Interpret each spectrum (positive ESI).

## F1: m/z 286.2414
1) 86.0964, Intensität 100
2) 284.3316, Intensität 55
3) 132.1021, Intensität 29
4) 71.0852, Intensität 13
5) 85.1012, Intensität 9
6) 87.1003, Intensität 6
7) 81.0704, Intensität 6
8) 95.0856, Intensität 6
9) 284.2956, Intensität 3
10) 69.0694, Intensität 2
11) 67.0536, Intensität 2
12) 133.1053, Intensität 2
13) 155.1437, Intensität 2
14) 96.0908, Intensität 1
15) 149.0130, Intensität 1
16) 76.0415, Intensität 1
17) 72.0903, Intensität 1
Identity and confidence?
[M+H]+ of C16H31NO3; a weak lead is Leu-C10:0, CCCCCCCCCC(=O)NC(CC(C)C)C(=O)O or something close to it. Estimated probability 0.69. tR 2206 s.
Peaks:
  132.1021 C6H14NO2+
  95.0856 C7H11+
  86.0964 C5H12N+
  85.1012 C6H13+
  81.0704 C6H9+
  71.0852 C5H11+
Ranked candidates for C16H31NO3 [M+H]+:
  Leu-C10:0, CCCCCCCCCC(=O)NC(CC(C)C)C(=O)O, p=22%
  something else, p=78%

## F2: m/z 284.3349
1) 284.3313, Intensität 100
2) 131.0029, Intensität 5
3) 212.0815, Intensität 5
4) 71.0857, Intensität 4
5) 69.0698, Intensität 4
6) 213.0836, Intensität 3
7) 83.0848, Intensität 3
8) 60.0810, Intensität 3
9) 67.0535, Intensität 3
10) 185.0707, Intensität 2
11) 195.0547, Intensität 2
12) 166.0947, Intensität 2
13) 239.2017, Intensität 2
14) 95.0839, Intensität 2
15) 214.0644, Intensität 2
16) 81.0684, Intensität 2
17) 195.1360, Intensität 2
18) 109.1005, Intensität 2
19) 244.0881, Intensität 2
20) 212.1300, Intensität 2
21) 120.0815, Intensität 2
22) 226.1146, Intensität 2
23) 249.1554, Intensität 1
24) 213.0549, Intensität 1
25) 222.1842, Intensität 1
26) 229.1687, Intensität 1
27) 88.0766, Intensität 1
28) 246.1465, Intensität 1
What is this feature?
Fragments with one fitting formula: 71.0857 C5H11+, 69.0698 C5H9+, 60.0810 C3H10N+. tR 2194 s.

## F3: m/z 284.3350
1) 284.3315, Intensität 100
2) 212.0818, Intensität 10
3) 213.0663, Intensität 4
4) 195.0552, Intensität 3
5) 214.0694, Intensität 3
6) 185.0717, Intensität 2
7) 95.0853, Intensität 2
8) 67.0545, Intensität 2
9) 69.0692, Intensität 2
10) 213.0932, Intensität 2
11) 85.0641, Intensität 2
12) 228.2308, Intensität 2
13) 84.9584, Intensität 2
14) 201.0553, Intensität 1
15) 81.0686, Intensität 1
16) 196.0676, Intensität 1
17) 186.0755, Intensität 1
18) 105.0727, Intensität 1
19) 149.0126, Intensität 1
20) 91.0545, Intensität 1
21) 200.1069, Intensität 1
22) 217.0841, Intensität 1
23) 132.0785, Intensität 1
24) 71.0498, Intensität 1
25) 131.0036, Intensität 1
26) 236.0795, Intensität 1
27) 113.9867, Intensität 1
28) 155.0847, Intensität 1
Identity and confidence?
Fragments with one fitting formula: 71.0498 C4H7O+, 67.0545 C5H7+. tR 2197 s.

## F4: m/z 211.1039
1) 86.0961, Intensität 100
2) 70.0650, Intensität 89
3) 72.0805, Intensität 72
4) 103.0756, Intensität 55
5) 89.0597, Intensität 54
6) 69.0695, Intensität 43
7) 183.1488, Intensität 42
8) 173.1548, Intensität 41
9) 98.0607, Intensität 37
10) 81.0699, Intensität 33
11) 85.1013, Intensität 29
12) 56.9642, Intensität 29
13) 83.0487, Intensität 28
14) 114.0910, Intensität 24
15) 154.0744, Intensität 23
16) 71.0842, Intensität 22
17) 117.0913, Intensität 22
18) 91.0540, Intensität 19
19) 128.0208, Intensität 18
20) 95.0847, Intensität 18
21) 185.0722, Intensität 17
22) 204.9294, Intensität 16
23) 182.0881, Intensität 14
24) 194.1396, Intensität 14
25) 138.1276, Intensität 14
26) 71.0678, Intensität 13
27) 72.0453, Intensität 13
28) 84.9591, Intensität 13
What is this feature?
Fragments with one fitting formula: 138.1276 C9H16N+, 117.0913 C6H13O2+, 103.0756 C5H11O2+, 89.0597 C4H9O2+, 86.0961 C5H12N+, 85.1013 C6H13+, 81.0699 C6H9+, 72.0805 C4H10N+, 70.0650 C4H8N+, 69.0695 C5H9+. Often a marker: 89.0597 (polyethylene glycol unit), 86.0961 (leucine or isoleucine immonium), 70.0650 (proline immonium); isomers are possible. tR 2188 s.

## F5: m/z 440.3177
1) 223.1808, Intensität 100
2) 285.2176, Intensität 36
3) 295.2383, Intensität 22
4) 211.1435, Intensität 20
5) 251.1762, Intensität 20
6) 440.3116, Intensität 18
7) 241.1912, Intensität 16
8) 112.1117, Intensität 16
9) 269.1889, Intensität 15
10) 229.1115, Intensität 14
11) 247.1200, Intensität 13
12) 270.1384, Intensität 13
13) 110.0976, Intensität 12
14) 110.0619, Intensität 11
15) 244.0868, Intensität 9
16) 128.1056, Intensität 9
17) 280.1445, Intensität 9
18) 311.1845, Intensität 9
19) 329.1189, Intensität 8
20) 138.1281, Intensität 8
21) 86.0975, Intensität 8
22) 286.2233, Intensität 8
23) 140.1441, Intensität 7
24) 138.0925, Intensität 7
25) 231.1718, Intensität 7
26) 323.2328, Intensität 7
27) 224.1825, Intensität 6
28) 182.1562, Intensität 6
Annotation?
Fragments with one fitting formula: 140.1441 C9H18N+, 138.1281 C9H16N+, 112.1117 C7H14N+. tR 2187 s.

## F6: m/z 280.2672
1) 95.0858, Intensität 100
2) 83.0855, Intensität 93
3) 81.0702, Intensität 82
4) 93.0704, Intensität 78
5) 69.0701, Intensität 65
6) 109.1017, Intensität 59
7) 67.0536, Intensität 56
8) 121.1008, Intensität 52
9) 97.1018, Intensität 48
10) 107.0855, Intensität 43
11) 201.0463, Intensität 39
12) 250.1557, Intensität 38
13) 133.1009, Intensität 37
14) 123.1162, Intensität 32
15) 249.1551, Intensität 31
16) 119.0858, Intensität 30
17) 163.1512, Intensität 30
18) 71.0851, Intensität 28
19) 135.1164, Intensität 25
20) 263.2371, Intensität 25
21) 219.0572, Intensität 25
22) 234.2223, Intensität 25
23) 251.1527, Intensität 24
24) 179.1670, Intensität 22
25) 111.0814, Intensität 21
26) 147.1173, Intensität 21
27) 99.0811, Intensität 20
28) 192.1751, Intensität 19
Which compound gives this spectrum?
Neutral losses: NH3 to 263.2371, C2H6O to 234.2223. Fragments with one fitting formula: 71.0851 C5H11+, 69.0701 C5H9+. Tentative formulas, best first: C18H34NO+ (score 0.49, explains 73%). tR 2188 s.

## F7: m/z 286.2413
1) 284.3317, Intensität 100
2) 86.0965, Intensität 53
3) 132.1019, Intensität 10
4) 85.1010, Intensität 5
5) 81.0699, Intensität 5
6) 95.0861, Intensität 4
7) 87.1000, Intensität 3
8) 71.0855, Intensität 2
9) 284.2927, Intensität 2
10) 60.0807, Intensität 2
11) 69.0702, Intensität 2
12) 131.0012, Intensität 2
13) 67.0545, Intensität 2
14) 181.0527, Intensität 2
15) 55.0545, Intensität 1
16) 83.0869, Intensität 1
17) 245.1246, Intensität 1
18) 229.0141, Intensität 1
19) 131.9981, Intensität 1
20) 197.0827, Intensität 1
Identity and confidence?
Ion formula C16H32NO3+; adduct and structure open. Much of the strong signal is not assigned to this ion. tR 2203 s.

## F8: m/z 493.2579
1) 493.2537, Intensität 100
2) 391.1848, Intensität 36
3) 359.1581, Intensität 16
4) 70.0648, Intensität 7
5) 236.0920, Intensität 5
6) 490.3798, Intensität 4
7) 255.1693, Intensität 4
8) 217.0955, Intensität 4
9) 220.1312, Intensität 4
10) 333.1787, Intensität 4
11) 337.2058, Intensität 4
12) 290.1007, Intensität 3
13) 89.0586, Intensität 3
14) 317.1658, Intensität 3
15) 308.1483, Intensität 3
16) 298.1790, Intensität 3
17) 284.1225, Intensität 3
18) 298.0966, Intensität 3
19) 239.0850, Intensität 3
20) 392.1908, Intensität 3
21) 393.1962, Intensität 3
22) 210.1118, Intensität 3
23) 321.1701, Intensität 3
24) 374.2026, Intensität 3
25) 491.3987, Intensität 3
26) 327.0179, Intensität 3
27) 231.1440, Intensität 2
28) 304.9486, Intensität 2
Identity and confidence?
Fragments with one fitting formula: 70.0648 C4H8N+. Often a marker: 70.0648 (proline immonium); isomers are possible. tR 2191 s.

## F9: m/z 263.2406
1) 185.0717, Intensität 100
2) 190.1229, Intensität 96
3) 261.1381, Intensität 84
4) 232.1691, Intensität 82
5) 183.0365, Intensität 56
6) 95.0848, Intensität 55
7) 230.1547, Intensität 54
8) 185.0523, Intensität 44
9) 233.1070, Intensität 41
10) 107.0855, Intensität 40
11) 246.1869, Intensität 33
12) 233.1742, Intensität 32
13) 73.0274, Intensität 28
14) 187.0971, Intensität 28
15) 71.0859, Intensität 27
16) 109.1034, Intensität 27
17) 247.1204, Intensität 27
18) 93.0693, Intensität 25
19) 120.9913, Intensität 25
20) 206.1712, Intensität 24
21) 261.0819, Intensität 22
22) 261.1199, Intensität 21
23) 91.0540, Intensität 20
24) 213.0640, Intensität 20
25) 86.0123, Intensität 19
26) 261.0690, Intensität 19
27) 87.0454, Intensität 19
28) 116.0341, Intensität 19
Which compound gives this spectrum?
Not annotated. tR 2189 s.

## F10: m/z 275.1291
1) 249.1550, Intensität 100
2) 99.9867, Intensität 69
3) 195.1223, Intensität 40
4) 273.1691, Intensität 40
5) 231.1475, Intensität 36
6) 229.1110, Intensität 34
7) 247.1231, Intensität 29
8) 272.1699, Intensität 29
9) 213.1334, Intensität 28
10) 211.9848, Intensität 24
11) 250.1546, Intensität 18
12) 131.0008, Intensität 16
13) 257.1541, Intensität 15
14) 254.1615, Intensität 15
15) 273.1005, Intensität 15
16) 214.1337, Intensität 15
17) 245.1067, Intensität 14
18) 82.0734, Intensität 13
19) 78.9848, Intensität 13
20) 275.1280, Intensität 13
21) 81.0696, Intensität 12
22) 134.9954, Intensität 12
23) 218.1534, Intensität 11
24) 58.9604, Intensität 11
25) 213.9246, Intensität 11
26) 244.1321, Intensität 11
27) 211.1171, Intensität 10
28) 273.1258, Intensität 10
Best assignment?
Fragments with one fitting formula: 81.0696 C6H9+. tR 2191 s.

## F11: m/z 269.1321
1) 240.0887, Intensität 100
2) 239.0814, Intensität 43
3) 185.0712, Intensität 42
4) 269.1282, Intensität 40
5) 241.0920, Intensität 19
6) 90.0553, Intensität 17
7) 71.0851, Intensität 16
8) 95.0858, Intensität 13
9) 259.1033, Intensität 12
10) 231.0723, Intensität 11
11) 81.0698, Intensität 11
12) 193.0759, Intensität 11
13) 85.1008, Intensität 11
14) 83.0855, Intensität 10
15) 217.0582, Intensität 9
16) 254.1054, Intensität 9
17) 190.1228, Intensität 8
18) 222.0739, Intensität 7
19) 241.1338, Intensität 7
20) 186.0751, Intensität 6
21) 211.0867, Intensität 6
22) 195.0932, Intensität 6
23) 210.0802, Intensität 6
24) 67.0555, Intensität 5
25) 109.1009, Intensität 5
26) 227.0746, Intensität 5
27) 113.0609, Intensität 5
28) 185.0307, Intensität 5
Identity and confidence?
Fragments with one fitting formula: 109.1009 C8H13+, 95.0858 C7H11+, 90.0553 C3H8NO2+, 85.1008 C6H13+, 83.0855 C6H11+, 81.0698 C6H9+, 71.0851 C5H11+. Tentative formulas, best first: C16H17N2O2+ (score 0.17, explains 75%). tR 2202 s.

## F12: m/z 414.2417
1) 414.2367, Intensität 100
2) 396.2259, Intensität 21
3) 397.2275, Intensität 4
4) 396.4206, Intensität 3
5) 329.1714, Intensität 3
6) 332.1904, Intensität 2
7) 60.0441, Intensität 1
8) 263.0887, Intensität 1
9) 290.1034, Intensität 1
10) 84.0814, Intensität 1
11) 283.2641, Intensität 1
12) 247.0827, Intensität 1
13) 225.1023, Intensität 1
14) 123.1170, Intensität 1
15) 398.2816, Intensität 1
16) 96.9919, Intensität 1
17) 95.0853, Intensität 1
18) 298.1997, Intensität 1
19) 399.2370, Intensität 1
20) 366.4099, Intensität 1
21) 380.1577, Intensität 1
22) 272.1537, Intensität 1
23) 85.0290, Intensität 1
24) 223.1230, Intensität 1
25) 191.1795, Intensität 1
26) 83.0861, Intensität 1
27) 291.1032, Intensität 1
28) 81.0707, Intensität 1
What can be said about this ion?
Likely formula C21H33N3O4 ([M+Na]+, ion C21H33N3NaO4+). This ion alone may not settle the call. Estimated probability 0.81. tR 2220 s.
Peaks:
  414.2367 C21H33N3NaO4+ precursor
  396.2259 C21H31N3NaO3+
  225.1023 C14H13N2O+
  123.1170 C9H15+
  84.0814 C5H10N+
  60.0441 C2H6NO+

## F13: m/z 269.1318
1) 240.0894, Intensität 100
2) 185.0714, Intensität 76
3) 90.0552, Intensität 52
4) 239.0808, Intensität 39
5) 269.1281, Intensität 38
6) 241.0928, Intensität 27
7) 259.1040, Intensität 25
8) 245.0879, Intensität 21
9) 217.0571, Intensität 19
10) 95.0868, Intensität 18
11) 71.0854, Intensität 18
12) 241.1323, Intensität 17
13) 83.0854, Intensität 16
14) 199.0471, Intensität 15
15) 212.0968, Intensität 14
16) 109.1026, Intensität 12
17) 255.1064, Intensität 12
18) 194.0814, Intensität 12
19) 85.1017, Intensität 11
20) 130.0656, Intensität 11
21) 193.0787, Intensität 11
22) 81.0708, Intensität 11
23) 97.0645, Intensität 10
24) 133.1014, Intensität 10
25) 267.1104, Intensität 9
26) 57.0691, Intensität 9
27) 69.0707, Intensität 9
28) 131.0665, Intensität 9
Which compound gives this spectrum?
Fragments with one fitting formula: 133.1014 C10H13+, 97.0645 C6H9O+, 90.0552 C3H8NO2+, 85.1017 C6H13+, 83.0854 C6H11+, 71.0854 C5H11+. Tentative formulas, best first: C16H17N2O2+ (score 0.32, explains 49%). tR 2199 s.

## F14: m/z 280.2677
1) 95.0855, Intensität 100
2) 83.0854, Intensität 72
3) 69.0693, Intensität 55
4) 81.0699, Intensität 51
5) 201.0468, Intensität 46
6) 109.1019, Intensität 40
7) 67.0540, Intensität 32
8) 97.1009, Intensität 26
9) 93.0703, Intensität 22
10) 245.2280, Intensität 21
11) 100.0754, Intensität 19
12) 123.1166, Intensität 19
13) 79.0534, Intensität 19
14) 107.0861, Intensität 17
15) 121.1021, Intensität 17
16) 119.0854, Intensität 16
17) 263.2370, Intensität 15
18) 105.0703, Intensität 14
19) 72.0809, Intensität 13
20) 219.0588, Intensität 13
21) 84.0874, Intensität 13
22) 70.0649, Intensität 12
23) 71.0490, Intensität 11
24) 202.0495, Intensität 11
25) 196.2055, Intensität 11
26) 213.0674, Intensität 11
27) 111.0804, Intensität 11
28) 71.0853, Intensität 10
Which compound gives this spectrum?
Neutral losses: H2O + NH3 to 245.2280. Fragments with one fitting formula: 72.0809 C4H10N+, 71.0853 C5H11+, 71.0490 C4H7O+, 70.0649 C4H8N+, 69.0693 C5H9+, 67.0540 C5H7+. tR 2211 s.

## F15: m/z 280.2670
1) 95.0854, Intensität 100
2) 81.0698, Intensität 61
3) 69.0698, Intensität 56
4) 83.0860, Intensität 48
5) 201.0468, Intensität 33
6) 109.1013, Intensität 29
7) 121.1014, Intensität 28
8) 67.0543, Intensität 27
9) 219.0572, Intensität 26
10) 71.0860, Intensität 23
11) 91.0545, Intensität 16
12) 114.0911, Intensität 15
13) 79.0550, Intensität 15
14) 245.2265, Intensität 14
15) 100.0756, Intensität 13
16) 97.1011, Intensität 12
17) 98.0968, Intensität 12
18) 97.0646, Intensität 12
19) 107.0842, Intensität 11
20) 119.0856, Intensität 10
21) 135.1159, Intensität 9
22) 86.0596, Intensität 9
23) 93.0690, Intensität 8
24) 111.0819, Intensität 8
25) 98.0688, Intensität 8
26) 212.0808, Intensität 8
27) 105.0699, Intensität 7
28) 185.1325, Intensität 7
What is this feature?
Ion formula C18H34NO+; adduct and structure open. Estimated probability 1.00. tR 2210 s.
Peaks:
  245.2265 C18H29+
  121.1014 C9H13+
  119.0856 C9H11+
  114.0911 C6H12NO+
  109.1013 C8H13+
  105.0699 C8H9+
  100.0756 C5H10NO+
  98.0968 C6H12N+
  97.1011 C7H13+
  97.0646 C6H9O+
  95.0854 C7H11+
  93.0690 C7H9+
  91.0545 C7H7+
  86.0596 C4H8NO+
  83.0860 C6H11+
  81.0698 C6H9+
  79.0550 C6H7+
  71.0860 C5H11+
  69.0698 C5H9+
  67.0543 C5H7+

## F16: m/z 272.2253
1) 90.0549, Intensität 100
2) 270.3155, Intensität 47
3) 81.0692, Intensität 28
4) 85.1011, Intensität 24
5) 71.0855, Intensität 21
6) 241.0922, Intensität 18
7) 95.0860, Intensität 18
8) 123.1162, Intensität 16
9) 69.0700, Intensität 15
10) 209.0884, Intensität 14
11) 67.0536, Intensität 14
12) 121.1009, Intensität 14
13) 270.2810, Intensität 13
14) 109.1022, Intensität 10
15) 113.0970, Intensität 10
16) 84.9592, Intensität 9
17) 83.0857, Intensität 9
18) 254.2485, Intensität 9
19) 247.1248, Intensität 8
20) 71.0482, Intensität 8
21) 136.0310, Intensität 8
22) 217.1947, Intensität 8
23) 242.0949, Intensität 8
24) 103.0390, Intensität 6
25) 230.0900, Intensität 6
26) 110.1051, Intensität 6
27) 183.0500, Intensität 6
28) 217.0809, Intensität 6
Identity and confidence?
Likely formula C15H29NO3 ([M+H]+, ion C15H30NO3+). Class: Carboxylic acids and derivatives. Estimated probability 0.80. tR 2197 s.
Peaks:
  123.1162 C9H15+
  121.1009 C9H13+
  113.0970 C7H13O+
  109.1022 C8H13+
  103.0390 C4H7O3+
  95.0860 C7H11+
  90.0549 C3H8NO2+
  85.1011 C6H13+
  83.0857 C6H11+
  81.0692 C6H9+
  71.0855 C5H11+
  71.0482 C4H7O+
  69.0700 C5H9+
  67.0536 C5H7+
Ranked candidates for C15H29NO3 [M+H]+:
  2-(dodecanoylamino)propanoic acid, CCCCCCCCCCCC(=O)NC(C)C(=O)O, p=14%
  N-Dodecanoyl-N-methylglycine, CCCCCCCCCCCC(=O)N(C)CC(=O)O, p=4%
  something else, p=82%

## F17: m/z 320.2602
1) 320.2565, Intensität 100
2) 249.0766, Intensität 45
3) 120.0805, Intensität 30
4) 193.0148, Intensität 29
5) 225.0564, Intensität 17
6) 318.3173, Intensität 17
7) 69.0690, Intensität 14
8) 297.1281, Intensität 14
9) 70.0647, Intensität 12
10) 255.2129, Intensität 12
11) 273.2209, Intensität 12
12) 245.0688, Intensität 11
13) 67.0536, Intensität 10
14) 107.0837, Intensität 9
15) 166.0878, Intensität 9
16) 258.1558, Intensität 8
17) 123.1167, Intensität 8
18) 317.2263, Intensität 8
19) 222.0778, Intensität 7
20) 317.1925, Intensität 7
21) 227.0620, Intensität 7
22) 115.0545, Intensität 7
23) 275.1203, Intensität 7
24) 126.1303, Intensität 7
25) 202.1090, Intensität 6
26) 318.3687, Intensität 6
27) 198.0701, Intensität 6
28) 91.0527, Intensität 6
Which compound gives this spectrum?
Fragments with one fitting formula: 123.1167 C9H15+, 120.0805 C8H10N+, 115.0545 C9H7+, 70.0647 C4H8N+. Often a marker: 120.0805 (phenylalanine immonium), 70.0647 (proline immonium); isomers are possible. tR 2211 s.

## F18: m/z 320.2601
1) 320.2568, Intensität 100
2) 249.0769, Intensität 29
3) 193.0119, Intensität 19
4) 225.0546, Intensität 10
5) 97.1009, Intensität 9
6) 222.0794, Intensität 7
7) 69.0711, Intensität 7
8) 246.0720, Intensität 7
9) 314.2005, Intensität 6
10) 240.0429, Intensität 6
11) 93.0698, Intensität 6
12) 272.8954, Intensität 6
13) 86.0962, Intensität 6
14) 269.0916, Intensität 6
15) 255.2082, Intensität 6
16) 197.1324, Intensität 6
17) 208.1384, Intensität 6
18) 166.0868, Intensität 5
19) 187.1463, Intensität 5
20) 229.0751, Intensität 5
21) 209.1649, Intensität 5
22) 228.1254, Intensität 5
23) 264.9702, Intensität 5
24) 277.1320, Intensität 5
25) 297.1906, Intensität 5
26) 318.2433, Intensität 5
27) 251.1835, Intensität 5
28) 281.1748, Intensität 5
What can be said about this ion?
Fragments with one fitting formula: 166.0868 C9H12NO2+, 97.1009 C7H13+, 93.0698 C7H9+, 86.0962 C5H12N+. Often a marker: 86.0962 (leucine or isoleucine immonium); isomers are possible. tR 2210 s.

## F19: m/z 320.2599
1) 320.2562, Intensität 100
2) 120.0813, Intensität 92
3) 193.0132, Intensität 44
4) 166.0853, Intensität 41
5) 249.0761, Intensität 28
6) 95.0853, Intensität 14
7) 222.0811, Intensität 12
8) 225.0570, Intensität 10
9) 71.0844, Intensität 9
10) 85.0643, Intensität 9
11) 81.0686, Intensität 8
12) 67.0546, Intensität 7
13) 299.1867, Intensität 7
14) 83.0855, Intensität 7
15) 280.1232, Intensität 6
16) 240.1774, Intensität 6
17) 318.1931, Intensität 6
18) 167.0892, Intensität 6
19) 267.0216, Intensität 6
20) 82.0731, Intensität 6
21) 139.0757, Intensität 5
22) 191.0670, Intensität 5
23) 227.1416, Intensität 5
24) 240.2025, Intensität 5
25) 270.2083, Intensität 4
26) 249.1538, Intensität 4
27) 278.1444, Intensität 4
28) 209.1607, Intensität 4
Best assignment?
Fragments with one fitting formula: 139.0757 C8H11O2+, 120.0813 C8H10N+, 95.0853 C7H11+, 83.0855 C6H11+, 67.0546 C5H7+. Often a marker: 120.0813 (phenylalanine immonium); isomers are possible. tR 2212 s.

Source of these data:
Mass spectrometer: maXis
Preparation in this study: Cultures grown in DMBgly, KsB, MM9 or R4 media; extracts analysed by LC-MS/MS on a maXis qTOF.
Run type: medium control
Medium: MM9
Project: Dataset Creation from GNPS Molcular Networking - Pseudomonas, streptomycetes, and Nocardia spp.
